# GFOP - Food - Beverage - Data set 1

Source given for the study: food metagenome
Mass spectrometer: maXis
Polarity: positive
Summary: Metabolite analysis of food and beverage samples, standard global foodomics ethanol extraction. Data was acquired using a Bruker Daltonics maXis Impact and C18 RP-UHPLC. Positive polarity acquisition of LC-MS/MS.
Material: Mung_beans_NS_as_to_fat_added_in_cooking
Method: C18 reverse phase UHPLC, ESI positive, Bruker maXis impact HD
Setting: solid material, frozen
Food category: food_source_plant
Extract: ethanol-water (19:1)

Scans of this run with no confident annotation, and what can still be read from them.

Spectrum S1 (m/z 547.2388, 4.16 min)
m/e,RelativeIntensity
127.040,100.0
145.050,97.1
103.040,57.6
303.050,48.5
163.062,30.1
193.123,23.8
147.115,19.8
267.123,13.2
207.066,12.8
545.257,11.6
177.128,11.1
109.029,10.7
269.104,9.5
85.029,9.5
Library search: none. No formula scored well. Low-mass fragments fit 127.040 C6H7O3+, 103.040 C4H7O3+, 85.029 C4H5O2+.

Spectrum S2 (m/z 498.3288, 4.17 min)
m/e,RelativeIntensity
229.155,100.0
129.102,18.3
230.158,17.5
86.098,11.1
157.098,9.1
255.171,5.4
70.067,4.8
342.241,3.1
Likely formula C24H43N5O6 ([M+H]+, ion C24H44N5O6+). This scan alone may not settle the call.
Peaks: 255.171: C13H23N2O3+; 229.155: C11H21N2O3+; 157.098: C7H13N2O2+; 129.102: C6H13N2O+

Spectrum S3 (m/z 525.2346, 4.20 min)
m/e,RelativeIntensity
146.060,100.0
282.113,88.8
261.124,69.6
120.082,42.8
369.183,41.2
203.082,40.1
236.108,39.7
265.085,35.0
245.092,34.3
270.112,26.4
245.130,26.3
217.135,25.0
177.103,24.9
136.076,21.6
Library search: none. No formula scored well. Low-mass fragments fit 120.082 C8H10N+. Possible markers: 120.082 (phenylalanine immonium).
